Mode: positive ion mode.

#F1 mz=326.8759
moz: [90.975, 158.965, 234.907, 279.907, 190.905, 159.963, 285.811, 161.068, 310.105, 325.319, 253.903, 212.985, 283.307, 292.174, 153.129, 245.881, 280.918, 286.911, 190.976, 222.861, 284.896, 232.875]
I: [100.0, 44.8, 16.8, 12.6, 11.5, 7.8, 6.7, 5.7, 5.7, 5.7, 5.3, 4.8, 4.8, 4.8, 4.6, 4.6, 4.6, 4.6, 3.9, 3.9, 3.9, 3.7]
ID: Reads as salt cluster ion (C2H4O4Cl2F3Na3K+). This scan alone may not settle the call. RT 559 s.

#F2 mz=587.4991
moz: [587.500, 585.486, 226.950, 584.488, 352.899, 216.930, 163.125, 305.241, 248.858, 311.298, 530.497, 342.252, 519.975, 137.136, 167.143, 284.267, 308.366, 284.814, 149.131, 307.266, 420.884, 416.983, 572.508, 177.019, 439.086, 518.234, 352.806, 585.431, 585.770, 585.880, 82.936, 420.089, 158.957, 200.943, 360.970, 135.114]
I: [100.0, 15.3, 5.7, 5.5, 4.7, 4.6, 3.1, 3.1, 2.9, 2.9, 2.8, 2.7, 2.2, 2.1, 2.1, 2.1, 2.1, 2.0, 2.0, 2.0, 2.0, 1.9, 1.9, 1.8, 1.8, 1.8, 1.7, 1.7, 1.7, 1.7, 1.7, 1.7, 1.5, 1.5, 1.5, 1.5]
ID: Ion formula probably C36H68NaO4+. This scan alone may not settle the call. RT 562 s.

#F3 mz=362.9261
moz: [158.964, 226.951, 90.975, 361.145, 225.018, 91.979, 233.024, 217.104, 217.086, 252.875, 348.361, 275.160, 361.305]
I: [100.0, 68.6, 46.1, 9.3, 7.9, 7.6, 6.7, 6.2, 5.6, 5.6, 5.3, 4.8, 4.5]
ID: Reads as inorganic or metal-containing ion. RT 562 s.

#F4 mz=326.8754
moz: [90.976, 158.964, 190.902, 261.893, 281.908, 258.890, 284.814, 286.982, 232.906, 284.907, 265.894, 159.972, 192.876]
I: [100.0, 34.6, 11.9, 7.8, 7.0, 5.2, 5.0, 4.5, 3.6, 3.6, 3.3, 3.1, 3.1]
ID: Reads as salt cluster ion (C2H6O6Cl2Na4K+). RT 562 s.

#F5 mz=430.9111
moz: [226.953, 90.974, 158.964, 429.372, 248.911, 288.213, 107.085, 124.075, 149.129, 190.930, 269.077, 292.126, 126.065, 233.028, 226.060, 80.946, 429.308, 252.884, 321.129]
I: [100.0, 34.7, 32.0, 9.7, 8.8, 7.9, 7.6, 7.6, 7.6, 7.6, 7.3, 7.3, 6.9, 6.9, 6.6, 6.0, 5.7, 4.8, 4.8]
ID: Reads as inorganic or metal-containing ion. RT 562 s.

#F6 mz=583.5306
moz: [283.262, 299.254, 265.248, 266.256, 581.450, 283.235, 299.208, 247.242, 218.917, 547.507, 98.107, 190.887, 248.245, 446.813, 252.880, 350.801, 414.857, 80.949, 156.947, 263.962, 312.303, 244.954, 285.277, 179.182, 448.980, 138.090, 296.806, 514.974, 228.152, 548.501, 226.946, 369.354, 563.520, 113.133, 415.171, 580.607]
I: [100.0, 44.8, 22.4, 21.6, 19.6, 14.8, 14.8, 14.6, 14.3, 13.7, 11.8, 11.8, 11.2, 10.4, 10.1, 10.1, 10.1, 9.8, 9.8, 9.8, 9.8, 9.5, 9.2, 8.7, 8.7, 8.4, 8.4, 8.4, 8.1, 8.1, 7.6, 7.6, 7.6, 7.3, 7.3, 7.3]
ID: Ion formula probably C36H71O5+. Much of the strong signal is not assigned to this ion. RT 562 s.

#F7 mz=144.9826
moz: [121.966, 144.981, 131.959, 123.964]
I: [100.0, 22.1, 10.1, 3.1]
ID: Reads as inorganic or metal-containing ion. RT 563 s.

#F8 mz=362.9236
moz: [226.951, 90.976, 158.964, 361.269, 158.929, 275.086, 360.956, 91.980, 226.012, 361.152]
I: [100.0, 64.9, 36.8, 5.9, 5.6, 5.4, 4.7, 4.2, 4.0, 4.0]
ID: Reads as inorganic or metal-containing ion. RT 563 s.

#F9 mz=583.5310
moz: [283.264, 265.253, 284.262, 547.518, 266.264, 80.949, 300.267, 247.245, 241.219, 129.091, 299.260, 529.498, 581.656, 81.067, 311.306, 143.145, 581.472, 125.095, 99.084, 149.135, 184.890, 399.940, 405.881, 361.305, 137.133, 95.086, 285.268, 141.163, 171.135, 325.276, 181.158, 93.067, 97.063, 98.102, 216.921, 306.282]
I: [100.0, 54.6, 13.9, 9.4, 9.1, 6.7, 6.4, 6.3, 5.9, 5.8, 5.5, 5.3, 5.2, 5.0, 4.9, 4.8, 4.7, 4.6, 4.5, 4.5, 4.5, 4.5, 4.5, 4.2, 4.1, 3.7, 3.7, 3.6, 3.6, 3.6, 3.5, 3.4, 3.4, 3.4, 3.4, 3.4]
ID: Ion formula C36H71O5+; adduct and structure open. This scan alone may not settle the call. RT 563 s.
Structure candidates for C36H70O5 [M+H]+, most likely first: 0.13 12-(7-hydroxyoctadecanoyloxy)octadecanoic acid, CCCCCCCCCCCC(O)CCCCCC(=O)OC(CCCCCC)CCCCCCCCCCC(=O)O; 0.11 12-(12-hydroxyoctadecanoyloxy)octadecanoic acid, CCCCCCC(O)CCCCCCCCCCC(=O)OC(CCCCCC)CCCCCCCCCCC(=O)O; 0.76 not listed
Peak assignments: 529.498 = C36H65O2+ (loss of 3 H2O); 299.260 = C18H35O3+; 283.264 = C18H35O2+; 265.253 = C18H33O+; 137.133 = C10H17+; 129.091 = C7H13O2+; 125.095 = C8H13O+

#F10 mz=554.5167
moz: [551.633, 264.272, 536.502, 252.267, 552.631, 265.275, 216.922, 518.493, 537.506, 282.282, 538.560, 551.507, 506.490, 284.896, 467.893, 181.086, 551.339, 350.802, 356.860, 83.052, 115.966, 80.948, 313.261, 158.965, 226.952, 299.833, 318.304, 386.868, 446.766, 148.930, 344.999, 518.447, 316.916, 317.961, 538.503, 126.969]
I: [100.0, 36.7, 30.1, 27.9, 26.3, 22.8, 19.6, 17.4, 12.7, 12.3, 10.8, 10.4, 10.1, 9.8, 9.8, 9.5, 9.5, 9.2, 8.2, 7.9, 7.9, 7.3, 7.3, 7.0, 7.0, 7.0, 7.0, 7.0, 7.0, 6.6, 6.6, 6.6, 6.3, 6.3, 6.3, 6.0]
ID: Ion formula probably C34H68NO4+. Much of the strong signal is not assigned to this ion. RT 565 s.

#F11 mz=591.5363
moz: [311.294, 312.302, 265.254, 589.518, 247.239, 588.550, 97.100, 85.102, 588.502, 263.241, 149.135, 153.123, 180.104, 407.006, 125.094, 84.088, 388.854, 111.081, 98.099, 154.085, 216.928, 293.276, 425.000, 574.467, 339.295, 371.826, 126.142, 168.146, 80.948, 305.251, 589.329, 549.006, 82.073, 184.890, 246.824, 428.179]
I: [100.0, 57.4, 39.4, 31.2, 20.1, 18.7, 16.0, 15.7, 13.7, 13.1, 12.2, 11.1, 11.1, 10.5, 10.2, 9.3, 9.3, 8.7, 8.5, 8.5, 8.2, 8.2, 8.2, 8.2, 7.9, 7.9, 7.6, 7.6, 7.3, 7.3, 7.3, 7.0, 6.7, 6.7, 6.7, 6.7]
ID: Ion formula C38H71O4+; adduct and structure open. RT 568 s.
Structure candidates for C38H70O4 [M+H]+, most likely first: 0.25 Polyoxyethylene dioleate, CCCCCCCCC=CCCCCCCCC(=O)OCCOC(=O)CCCCCCCC=CCCCCCCCC; 0.08 2-[(Z)-octadec-9-enoyl]oxyicos-12-enoic acid, CCCCCCCC=CCCCCCCCCCC(OC(=O)CCCCCCCC=CCCCCCCCC)C(=O)O; 0.06 3-octadec-9-enoyloxyicos-11-enoic acid, CCCCCCCCC=CCCCCCCCC(=O)OC(CCCCCCCC=CCCCCCCCC)CC(=O)O; 0.05 Coixenolide, CCCCCCC=CCCCCCCCCCC(=O)OC(C)C(C)OC(=O)CCCCCCCC=CCCCCCC; 0.04 3-[(11Z,14Z)-icosa-11,14-dienoyl]oxyoctadecanoic acid, CCCCCC=CCC=CCCCCCCCCCC(=O)OC(CCCCCCCCCCCCCCC)CC(=O)O; 0.52 not listed
Peak assignments: 311.294 = C20H39O2+; 265.254 = C18H33O+; 111.081 = C7H11O+; 97.100 = C7H13+; 85.102 = C6H13+

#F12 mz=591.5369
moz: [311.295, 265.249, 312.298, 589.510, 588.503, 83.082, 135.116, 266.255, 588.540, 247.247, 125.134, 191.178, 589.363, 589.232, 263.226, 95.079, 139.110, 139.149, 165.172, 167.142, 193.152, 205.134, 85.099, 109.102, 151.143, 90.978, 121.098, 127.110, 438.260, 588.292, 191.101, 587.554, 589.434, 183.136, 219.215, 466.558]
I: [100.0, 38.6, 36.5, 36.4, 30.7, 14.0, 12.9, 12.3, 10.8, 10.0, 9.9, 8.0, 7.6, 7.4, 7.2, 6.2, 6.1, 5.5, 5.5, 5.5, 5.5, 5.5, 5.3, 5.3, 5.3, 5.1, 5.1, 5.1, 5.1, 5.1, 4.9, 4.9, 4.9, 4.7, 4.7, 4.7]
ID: Ion formula C38H71O4+; adduct and structure open. This scan alone may not settle the call. Much of the strong signal is not assigned to this ion. RT 569 s.

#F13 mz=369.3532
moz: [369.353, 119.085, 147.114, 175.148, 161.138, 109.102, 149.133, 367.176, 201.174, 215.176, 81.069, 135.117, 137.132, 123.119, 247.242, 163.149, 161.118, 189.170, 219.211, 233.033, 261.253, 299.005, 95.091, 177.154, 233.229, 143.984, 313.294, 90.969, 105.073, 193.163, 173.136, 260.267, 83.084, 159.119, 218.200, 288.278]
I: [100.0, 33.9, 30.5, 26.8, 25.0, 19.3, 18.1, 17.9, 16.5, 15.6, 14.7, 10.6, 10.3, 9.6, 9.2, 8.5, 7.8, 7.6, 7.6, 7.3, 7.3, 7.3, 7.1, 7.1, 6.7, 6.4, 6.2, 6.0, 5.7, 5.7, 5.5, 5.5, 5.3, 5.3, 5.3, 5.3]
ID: Ion formula probably C27H45+. RT 569 s.

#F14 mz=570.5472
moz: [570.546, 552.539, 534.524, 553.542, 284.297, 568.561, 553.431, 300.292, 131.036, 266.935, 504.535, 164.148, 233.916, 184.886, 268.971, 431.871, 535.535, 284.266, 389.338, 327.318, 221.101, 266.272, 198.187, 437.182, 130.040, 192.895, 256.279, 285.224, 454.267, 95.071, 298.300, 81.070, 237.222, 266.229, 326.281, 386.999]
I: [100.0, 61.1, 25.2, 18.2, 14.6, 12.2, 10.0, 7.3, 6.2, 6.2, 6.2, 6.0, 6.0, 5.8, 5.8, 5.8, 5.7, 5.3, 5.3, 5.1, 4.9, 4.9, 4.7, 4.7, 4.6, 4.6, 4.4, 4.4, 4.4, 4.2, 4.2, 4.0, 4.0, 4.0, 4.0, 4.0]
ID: Ion formula probably C35H72NO4+. RT 572 s.
Peak assignments: 570.546 = C35H72NO4+ (precursor); 552.539 = C35H70NO3+ (loss of H2O); 534.524 = C35H68NO2+ (loss of 2 H2O); 284.297 = C18H38NO+; 237.222 = C16H29O+; 81.070 = C6H9+

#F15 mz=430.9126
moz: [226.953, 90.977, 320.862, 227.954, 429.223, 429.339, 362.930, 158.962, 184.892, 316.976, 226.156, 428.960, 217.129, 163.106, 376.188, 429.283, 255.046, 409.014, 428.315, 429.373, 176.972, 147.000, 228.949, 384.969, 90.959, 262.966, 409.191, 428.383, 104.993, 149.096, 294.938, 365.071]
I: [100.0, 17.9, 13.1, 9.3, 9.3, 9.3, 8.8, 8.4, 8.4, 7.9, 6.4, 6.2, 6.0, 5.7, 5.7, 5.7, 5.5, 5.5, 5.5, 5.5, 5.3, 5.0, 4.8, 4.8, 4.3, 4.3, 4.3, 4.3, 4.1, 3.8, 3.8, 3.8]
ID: Reads as inorganic or metal-containing ion. This scan alone may not settle the call. RT 574 s.

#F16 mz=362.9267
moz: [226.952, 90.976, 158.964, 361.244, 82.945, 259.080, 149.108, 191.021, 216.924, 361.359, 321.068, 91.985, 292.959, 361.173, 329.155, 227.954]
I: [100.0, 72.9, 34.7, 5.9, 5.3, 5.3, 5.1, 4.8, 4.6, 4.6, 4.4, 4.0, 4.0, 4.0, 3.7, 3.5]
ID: Reads as inorganic or metal-containing ion. RT 574 s.

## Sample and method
Sample origin: Homo sapiens
Instrument: impact
Preparation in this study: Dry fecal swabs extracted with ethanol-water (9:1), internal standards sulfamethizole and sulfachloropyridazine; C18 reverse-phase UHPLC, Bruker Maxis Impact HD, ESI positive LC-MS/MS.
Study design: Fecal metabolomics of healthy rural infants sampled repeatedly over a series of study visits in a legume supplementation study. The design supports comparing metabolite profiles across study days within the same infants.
Run details: material: feces; method: C18 reverse phase, ESI positive, Maxis Impact HD; time: day 2; clinical group: healthy; extract: ethanol-water (9:1)
Data set: Malawi Legume Study
MassIVE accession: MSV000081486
